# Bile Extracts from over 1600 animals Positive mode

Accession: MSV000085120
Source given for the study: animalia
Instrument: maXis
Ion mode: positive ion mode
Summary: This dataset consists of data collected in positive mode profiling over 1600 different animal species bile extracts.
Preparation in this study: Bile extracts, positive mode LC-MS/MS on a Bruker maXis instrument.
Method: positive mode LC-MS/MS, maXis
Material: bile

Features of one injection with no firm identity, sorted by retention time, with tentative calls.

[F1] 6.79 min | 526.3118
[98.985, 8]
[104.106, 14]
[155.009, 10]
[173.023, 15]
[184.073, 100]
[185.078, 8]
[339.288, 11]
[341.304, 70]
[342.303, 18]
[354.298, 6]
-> Tentatively the lipid LPS 18:0 (C24H48NO9P, [M+H]+). (p = 0.56).
Peak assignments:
98.985: H4O4P+
104.106: C5H14NO+
184.073: C5H15NO4P+
339.288: C21H39O3+
341.304: C21H41O3+
354.298: C21H40NO3+

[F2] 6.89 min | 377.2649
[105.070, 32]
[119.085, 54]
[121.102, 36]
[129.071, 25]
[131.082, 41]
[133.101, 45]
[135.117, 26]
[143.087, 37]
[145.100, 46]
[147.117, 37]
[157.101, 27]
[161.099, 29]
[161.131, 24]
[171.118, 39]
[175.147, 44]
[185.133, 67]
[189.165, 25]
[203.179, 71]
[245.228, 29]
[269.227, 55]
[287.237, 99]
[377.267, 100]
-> Likely the lipid MG 18:2 (C21H38O4, [M+Na]+). This ion alone may not settle the call. (p = 0.75).
Peak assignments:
105.070: C8H9+
119.085: C9H11+
121.102: C9H13+
129.071: C10H9+
133.101: C10H13+
135.117: C10H15+
143.087: C11H11+
145.100: C11H13+
147.117: C11H15+
157.101: C12H13+
171.118: C13H15+
185.133: C14H17+
189.165: C14H21+
203.179: C15H23+
245.228: C18H29+
269.227: C20H29+
287.237: C20H31O+
377.267: precursor

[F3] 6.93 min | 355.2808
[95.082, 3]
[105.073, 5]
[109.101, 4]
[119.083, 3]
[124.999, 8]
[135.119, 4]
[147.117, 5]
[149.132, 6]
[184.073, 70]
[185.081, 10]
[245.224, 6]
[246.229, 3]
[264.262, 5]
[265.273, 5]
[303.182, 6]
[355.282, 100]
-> Fragments with one fitting formula: 149.132 C11H17+, 147.117 C11H15+, 109.101 C8H13+. Ranked ion formulas (unconfirmed): C21H39O4+ 0.15.

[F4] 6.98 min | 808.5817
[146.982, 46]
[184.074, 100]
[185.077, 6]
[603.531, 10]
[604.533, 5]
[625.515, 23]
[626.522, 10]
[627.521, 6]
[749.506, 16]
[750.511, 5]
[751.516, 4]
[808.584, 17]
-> Tentatively the lipid PC 38:5 (C46H82NO8P, [M+H]+). A better scan would help confirm this. (p = 0.61).
Peak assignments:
184.074: C5H15NO4P+
603.531: C39H71O4+
749.506: C43H74O8P+

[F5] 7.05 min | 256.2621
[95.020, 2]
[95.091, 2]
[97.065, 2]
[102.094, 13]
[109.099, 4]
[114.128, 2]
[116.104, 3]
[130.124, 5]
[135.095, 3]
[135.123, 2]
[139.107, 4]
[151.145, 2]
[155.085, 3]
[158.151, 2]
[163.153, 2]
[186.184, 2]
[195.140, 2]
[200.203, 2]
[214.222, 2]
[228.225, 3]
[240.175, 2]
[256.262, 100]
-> Ion formula probably C16H34NO+. A better scan would help confirm this.

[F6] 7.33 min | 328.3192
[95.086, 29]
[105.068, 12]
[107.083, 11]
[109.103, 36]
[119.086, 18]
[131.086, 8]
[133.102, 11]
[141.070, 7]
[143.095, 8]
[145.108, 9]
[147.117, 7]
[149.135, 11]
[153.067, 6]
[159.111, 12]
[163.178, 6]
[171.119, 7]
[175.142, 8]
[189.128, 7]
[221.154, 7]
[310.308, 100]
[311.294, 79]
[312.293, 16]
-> [M+H]+ of C20H41NO2; a weak lead is NAE 18:0, CCCCCCCCCCCCCCCCCC(=O)NCCO or something close to it. (p = 0.58).
Peak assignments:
95.086: C7H11+
119.086: C9H11+
133.102: C10H13+
147.117: C11H15+
310.308: C20H40NO+
311.294: C20H39O2+
Chance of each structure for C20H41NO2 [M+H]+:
NAE 18:0, CCCCCCCCCCCCCCCCCC(=O)NCCO, p=58%
other, p=42%

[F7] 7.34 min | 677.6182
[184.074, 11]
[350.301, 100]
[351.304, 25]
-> Ion formula probably C40H82N2NaO4+. (p = 0.61).
Peak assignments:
350.301: C20H41NNaO2+

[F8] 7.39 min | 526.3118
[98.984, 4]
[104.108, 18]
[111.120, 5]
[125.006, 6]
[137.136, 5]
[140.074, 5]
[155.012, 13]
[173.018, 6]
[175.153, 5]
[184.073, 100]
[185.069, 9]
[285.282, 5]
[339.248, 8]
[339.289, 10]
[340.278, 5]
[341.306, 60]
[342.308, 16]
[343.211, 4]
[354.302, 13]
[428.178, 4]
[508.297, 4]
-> Tentatively the lipid LPS 18:0 (C24H48NO9P, [M+H]+). (p = 0.55).
Peak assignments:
98.984: H4O4P+
104.108: C5H14NO+
184.073: C5H15NO4P+
339.289: C21H39O3+
341.306: C21H41O3+
343.211: C18H31O6+
354.302: C21H40NO3+

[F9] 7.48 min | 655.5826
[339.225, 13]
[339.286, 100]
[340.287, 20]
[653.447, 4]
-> Ion formula probably C38H80NaO6+. A better scan would help confirm this. (p = 0.74).
Peak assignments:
339.286: C19H40NaO3+

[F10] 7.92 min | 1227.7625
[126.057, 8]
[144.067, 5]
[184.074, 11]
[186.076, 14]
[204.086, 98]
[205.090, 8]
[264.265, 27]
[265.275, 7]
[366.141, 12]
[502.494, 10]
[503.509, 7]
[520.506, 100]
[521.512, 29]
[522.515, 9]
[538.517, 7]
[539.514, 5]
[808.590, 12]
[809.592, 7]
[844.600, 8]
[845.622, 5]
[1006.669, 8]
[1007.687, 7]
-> Ion formula C60H111N2O23+; adduct and structure open. Class: Sphingolipids. (p = 0.92).
Peak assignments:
186.076: C8H12NO4+
204.086: C8H14NO5+
366.141: C14H24NO10+
502.494: C34H64NO+
808.590: C46H82NO10+
844.600: C42H86NO15+
845.622: C43H89O15+
1006.669: C52H96NO17+

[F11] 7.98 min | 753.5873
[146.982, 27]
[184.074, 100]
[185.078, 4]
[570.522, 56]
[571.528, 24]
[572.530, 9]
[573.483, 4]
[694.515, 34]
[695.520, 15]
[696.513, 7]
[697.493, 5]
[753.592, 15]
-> Ion formula probably C41H83N2NaO6P+. Class: Sphingolipids. (p = 0.81).
Peak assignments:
146.982: C2H5NaO4P+
694.515: C38H74NNaO6P+
753.592: precursor

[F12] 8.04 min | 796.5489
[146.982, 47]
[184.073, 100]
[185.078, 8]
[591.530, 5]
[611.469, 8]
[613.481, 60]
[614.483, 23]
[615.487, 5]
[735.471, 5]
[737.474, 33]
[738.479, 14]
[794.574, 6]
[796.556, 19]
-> Ion formula probably C42H80NNaO9P+. (p = 0.64).
Peak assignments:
146.982: C2H5NaO4P+
737.474: C39H71NaO9P+

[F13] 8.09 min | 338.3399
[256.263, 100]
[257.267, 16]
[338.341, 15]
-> [M+H]+ of C22H43NO; a weak lead is N-cyclohexylhexadecanamide, CCCCCCCCCCCCCCCC(=O)NC1CCCCC1 or something close to it. Class: Fatty Acyls. (p = 0.64).
Peak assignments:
256.263: C16H34NO+
338.341: precursor
Chance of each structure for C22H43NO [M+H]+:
N-cyclohexylhexadecanamide, CCCCCCCCCCCCCCCC(=O)NC1CCCCC1, p=64%
other, p=36%

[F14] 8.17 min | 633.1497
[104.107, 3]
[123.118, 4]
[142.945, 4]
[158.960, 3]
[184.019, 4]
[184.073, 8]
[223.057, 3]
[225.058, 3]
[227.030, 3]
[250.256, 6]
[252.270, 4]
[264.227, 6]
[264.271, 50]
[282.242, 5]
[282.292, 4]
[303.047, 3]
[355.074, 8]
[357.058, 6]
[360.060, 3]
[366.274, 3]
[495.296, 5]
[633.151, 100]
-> Reads as siloxane background ion. A better scan would help confirm this. (p = 0.93)

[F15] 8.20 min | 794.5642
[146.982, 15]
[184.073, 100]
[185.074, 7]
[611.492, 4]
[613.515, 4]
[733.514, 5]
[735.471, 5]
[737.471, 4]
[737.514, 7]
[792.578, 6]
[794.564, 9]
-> C45H81NO8P+; most likely C45H80NO8P as [M+H]+. No structure assigned. (p = 0.76).
Peak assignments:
184.073: C5H15NO4P+
733.514: C43H74O7P+
737.514: C42H74O8P+
794.564: precursor
